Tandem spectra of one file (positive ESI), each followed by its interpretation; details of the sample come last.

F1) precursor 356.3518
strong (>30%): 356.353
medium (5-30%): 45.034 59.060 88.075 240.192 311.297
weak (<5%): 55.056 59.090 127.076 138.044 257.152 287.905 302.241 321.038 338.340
The ion is C22H46NO2+. tR 13.6 min.

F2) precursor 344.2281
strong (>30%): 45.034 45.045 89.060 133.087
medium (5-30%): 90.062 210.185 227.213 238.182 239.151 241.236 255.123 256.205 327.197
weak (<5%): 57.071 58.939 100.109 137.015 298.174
[M+NH4]+ of C14H30O8; best candidate, uncertain: heptaethylene glycol, OCCOCCOCCOCCOCCOCCOCCO. This scan alone may not settle the call. Confidence 0.54. tR 13.5 min.
Assigned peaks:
  45.034: C2H5O+
  89.060: C4H9O2+
  133.087: C6H13O3+
  210.185: C13H24NO+
  239.151: C13H21NO3+•
Structure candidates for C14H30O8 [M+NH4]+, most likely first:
  54% heptaethylene glycol, OCCOCCOCCOCCOCCOCCOCCO
  46% not listed

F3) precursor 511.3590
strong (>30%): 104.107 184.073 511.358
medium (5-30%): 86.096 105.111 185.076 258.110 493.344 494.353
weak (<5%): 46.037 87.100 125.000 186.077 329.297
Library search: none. Formula: undetermined. Fragments with one fitting formula: 104.107 C5H14NO+, 86.096 C5H12N+. tR 11.3 min.

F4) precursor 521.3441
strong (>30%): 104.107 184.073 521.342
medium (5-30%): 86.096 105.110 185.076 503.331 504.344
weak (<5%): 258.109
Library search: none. Formula: undetermined. Fragments with one fitting formula: 104.107 C5H14NO+, 86.096 C5H12N+. tR 11.2 min.

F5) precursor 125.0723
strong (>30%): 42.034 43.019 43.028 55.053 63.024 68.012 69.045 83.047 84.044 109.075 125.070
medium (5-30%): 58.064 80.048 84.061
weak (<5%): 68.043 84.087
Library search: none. Formula: undetermined. Fragments with one fitting formula: 84.044 C4H6NO+, 69.045 C3H5N2+, 42.034 C2H4N+. tR 15.4 min.

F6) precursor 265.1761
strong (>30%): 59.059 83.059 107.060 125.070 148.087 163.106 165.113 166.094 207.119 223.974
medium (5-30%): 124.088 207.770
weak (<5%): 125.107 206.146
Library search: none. Formula: undetermined. Fragments with one fitting formula: 59.059 C2H7N2+. tR 15.4 min.

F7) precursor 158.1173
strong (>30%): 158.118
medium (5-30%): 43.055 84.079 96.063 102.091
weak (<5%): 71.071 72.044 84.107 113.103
Likely formula C8H15NO2 ([M+H]+, ion C8H16NO2+). tR 13.5 min.

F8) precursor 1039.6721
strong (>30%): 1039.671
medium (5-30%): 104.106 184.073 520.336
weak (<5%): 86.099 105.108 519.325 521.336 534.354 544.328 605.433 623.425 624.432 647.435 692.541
Tentative composition C52H101N2O14P2+. tR 11.4 min.

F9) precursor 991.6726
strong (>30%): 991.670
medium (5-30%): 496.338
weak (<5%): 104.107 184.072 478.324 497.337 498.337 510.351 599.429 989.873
Tentative composition C48H101N2O14P2+. Likely class: Glycerophospholipids. Confidence 0.82. tR 11.4 min.
Assigned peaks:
  104.107: C5H14NO+
  184.072: C5H15NO4P+
  991.670: C48H101N2O14P2+ (precursor)

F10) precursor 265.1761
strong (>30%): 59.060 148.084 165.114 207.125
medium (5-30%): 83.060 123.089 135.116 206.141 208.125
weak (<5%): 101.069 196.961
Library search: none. Tentative formulas, best first: C11H25N2O5+ (63% of fragment height). Fragments with one fitting formula: 59.060 C2H7N2+. tR 13.7 min.

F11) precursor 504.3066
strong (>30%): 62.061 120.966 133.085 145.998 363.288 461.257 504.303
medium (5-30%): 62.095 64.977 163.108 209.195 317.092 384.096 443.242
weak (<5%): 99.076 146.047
A weak lead: LPE 18:0, C23H48NO7P, [M+Na]+. This scan alone may not settle the call. Confidence 0.50. tR 14.3 min.
Assigned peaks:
  62.061: C2H8NO+
  133.085: C6H13O3+
  145.998: C2H6NNaO3P+
  163.108: C9H16NaO+
  363.288: C21H40NaO3+
  504.303: C23H48NNaO7P+ (precursor)

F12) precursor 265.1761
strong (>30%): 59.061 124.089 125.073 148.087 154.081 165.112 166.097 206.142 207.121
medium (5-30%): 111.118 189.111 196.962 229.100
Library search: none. Formula: undetermined. Fragments with one fitting formula: 166.097 C8H12N3O+, 59.061 C2H7N2+. tR 13.1 min.

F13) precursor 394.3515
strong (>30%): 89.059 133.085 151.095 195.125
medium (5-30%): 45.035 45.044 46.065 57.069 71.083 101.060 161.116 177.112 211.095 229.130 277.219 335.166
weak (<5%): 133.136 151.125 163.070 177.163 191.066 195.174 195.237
The ion is C21H48NO5+. tR 14.9 min.

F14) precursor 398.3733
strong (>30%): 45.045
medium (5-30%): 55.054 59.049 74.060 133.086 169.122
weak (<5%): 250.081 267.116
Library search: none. Tentative formulas, best first: C23H48N3O2+ (71% of fragment height). If right, neutral C23H47N3O2, [M+H]+. Under C23H48N3O2+: fragment formulas: 169.122 C10H17O2+, 74.060 C3H8NO+, 59.049 C3H7O+, 55.054 C4H7+. tR 13.1 min.

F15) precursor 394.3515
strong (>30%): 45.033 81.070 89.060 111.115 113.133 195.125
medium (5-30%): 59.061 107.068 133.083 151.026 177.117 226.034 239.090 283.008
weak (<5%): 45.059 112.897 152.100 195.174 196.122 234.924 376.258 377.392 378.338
Tentative composition C21H48NO5+. This spectrum alone may not be enough to confirm it. tR 13.1 min.

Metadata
Organism or sample type: Homo sapiens
Mass spectrometer: 6545 Q-TOF LC/MS
Sample metadata: dose: 2 uL injection
Title: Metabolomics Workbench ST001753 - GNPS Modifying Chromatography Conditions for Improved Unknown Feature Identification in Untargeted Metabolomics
Keywords: GNPS
MassIVE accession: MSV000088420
